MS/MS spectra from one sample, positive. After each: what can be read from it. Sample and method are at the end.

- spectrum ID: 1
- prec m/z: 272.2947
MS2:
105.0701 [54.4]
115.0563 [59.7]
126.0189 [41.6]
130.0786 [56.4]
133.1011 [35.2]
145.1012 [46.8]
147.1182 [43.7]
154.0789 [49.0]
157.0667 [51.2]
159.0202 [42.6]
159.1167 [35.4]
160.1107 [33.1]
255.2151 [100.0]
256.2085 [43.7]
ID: No confident formula. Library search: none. tR 473 s. Collision energy 15.

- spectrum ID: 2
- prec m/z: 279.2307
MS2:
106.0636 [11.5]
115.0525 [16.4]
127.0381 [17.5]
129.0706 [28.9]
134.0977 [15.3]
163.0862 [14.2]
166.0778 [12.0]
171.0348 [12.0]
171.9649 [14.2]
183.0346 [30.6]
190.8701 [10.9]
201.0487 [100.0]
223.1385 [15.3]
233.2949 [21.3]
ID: No confident formula. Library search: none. The spectrum may be mixed. tR 474 s. Collision energy 15.

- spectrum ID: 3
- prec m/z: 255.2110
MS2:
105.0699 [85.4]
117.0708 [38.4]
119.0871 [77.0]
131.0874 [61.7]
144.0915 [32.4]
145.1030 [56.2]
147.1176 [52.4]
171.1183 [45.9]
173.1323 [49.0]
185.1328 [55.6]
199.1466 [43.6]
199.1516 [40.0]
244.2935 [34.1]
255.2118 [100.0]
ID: Ion formula probably C19H27+. Another ion of the same compound would help confirm this. Much of the strong signal is not assigned to this ion. tR 475 s. Collision energy 15.

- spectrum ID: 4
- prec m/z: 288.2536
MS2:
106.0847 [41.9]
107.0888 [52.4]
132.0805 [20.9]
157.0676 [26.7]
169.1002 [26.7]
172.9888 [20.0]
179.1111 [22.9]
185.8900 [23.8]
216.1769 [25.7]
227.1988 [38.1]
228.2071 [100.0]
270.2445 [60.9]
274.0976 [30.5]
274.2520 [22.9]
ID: Precursor loses H2O to 270.2445. Tentatively Lauryl diethanolamide, CCCCCCCCCCCC(=O)N(CCO)CCO or a related isomer (C16H33NO3, [M+H]+). Much of the strong signal is not assigned to this ion. tR 479 s. Collision energy 15.

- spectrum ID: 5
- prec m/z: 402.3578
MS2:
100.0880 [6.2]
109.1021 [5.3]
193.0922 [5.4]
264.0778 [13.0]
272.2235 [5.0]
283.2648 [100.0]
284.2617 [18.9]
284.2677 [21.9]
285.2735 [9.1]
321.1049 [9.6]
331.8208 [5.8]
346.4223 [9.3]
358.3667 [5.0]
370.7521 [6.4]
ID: Ion formula probably C23H48NO4+. Estimated probability 0.63. tR 495 s. Collision energy 15.

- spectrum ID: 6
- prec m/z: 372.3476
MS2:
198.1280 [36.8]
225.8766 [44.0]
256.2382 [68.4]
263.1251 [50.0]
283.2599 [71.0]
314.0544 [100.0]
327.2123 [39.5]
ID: Ion formula probably C22H46NO3+. This scan alone may not settle the call. Much of the strong signal is not assigned to this ion. tR 502 s. Collision energy 15.

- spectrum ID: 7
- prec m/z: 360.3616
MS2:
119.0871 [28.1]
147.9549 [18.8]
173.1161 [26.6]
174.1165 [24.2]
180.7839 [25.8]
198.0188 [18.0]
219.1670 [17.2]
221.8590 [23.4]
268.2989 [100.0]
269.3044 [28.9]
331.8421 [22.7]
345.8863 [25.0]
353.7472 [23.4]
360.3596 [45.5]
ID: Tentatively Cetalkonium, CCCCCCCCCCCCCCCC[N+](C)(C)Cc1ccccc1 or a related isomer (C25H46N, [M]+). Much of the strong signal is not assigned to this ion. tR 512 s. Collision energy 15.

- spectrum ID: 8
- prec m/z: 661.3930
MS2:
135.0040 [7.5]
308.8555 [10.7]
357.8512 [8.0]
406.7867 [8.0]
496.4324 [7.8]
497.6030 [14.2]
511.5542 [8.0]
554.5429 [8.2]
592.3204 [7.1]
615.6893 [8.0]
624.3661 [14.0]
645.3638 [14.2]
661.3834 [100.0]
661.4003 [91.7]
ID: Likely multiply charged ion. Another ion of the same compound would help confirm this. Estimated probability 0.90. The spectrum may be mixed. tR 533 s. Collision energy 15.

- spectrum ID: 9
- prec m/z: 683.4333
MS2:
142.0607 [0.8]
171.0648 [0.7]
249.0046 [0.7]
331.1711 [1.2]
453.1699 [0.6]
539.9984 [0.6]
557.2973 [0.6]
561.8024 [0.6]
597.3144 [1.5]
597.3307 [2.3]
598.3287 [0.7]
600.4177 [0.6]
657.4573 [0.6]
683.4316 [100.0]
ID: Ion formula probably C37H63O11+. This scan alone may not settle the call. tR 539 s. Collision energy 15.

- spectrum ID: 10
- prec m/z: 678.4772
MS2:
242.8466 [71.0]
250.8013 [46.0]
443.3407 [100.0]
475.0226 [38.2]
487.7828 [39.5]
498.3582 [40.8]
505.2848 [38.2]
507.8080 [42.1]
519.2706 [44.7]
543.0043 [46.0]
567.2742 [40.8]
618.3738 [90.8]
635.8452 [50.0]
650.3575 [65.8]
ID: Composition C35H68NO11+; not identified further. This scan alone may not settle the call. Much of the strong signal is not assigned to this ion. tR 542 s. Collision energy 15.

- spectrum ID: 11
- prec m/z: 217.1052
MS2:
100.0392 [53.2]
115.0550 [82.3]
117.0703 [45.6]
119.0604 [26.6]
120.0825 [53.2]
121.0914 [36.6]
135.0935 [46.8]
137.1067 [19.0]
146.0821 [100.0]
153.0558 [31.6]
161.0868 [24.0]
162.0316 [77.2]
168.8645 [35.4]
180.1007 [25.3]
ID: Low-mass fragments fit 117.0703 C9H9+, 115.0550 C9H7+. No confident formula. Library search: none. tR 580 s. Collision energy 15.

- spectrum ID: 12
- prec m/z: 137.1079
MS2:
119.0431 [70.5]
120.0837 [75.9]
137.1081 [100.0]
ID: Composition C8H13N2+; not identified further. This scan alone may not settle the call. The spectrum may be mixed. tR 622 s. Collision energy 15.

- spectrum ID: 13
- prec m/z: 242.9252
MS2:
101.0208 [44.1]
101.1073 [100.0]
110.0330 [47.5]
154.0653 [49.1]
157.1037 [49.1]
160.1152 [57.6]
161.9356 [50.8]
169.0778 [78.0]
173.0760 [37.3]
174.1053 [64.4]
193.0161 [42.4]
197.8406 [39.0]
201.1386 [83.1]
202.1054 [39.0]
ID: No confident formula. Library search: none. The spectrum may be mixed. tR 627 s. Collision energy 15.

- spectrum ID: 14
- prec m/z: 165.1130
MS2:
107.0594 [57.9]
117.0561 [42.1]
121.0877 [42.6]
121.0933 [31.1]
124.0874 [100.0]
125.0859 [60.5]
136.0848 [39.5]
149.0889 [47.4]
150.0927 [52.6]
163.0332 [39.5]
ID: Ion formula probably C8H13N4+. This scan alone may not settle the call. Much of the strong signal is not assigned to this ion. The spectrum may be mixed. tR 633 s. Collision energy 15.

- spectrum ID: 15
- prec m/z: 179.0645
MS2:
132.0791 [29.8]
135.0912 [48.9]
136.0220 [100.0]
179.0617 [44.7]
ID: Ion formula probably C9H11N2S+. Estimated probability 0.51. tR 650 s. Collision energy 15.

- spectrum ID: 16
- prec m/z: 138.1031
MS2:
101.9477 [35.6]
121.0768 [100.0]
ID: Precursor loses NH3 to 121.0768. Likely formula C7H11N3 ([M+H]+, ion C7H12N3+). This scan alone may not settle the call. Estimated probability 0.74. The spectrum may be mixed. tR 668 s. Collision energy 15.
Ranked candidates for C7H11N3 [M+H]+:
- 2,4,6-triaminotoluene, Cc1c(N)cc(N)cc1N 25%
- 6-ethylpyridine-2,5-diamine, CCc1nc(N)ccc1N 10%
- 5-ethylpyridine-3,4-diamine, CCc1cncc(N)c1N 6%
- other 59%

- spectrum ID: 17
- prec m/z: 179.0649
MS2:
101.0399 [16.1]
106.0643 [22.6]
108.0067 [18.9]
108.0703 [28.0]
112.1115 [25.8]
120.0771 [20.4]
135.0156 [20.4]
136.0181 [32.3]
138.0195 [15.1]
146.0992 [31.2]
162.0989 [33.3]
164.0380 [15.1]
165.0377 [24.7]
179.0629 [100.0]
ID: Composition C9H11N2S+; not identified further. This scan alone may not settle the call. Much of the strong signal is not assigned to this ion. tR 687 s. Collision energy 15.

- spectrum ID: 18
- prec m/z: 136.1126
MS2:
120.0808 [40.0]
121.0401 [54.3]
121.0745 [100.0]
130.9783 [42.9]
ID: Composition C9H14N+; not identified further. This scan alone may not settle the call. The spectrum may be mixed. tR 712 s. Collision energy 15.

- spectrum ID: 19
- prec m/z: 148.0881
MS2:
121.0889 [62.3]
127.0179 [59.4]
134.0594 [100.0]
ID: Composition C8H10N3+; not identified further. This scan alone may not settle the call. Much of the strong signal is not assigned to this ion. tR 725 s. Collision energy 15.

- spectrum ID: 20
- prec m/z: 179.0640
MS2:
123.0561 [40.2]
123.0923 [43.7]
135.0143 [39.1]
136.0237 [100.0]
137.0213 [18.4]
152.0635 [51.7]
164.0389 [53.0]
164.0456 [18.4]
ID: Composition C9H11N2S+; not identified further. This scan alone may not settle the call. Much of the strong signal is not assigned to this ion. The spectrum may be mixed. tR 733 s. Collision energy 15.

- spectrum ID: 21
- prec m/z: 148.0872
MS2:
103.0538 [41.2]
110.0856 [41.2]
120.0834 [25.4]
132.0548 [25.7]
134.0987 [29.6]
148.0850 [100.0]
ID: Ion formula probably C8H10N3+. The spectrum may be mixed. tR 766 s. Collision energy 15.

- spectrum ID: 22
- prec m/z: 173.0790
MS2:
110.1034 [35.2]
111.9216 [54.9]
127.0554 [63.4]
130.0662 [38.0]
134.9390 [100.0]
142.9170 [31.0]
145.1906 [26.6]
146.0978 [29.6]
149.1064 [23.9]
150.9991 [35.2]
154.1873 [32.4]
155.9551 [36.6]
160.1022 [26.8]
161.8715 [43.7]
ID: No confident formula. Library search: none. tR 781 s. Collision energy 15.

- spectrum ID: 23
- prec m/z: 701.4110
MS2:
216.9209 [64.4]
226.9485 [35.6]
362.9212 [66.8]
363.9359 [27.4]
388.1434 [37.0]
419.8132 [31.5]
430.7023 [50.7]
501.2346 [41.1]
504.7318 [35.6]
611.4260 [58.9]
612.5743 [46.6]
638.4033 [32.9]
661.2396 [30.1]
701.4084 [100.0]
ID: Composition C42H63KO4P+; not identified further. Another ion of the same compound would help confirm this. Much of the strong signal is not assigned to this ion. tR 788 s. Collision energy 15.

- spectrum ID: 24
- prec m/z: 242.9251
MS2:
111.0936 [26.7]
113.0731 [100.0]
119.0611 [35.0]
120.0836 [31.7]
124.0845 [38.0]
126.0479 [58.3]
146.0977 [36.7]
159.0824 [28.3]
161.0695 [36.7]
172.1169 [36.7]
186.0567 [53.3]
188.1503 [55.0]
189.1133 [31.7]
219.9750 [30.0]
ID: No confident formula. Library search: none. The spectrum may be mixed. tR 793 s. Collision energy 15.

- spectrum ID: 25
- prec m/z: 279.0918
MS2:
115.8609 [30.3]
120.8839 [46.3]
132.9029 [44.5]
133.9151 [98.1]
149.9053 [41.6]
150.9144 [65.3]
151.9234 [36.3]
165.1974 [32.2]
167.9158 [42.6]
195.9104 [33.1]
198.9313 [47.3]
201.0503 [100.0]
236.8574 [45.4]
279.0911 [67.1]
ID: Ion formula probably C18H16OP+. This scan alone may not settle the call. Much of the strong signal is not assigned to this ion. The spectrum may be mixed. tR 836 s. Collision energy 15.

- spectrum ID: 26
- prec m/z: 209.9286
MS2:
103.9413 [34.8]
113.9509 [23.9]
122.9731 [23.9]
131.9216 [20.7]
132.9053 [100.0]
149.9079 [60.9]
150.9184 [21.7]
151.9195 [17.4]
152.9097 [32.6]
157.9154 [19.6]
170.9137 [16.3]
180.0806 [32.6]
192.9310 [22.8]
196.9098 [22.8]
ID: Likely inorganic or metal-containing ion. This scan alone may not settle the call. Estimated probability 0.78. The spectrum may be mixed. tR 850 s. Collision energy 15.

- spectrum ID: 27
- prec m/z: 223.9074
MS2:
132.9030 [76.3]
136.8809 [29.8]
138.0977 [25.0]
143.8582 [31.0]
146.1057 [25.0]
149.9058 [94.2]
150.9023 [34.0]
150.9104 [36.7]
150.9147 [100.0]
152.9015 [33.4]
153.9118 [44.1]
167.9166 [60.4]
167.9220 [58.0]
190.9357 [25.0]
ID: Likely inorganic or metal-containing ion. This scan alone may not settle the call. Estimated probability 0.78. The spectrum may be mixed. tR 854 s. Collision energy 15.

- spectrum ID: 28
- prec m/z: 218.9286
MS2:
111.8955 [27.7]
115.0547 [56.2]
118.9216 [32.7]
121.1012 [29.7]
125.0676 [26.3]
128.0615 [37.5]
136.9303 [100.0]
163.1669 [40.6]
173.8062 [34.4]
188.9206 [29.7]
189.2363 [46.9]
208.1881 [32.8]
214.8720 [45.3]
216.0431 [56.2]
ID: No confident formula. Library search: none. tR 875 s. Collision energy 15.

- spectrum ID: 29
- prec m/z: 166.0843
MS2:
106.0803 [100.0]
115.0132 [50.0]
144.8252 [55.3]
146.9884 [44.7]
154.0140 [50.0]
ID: Ion formula probably C7H13NNaO2+. Another ion of the same compound would help confirm this. Much of the strong signal is not assigned to this ion. tR 886 s. Collision energy 15.

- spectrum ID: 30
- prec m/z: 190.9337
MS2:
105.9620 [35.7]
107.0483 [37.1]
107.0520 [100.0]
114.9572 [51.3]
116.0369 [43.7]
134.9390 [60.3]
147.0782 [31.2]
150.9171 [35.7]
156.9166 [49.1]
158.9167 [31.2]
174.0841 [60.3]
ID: Likely inorganic or metal-containing ion. This scan alone may not settle the call. Estimated probability 0.78. tR 894 s. Collision energy 15.

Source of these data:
MS platform: Waters SYNAPT G2-S
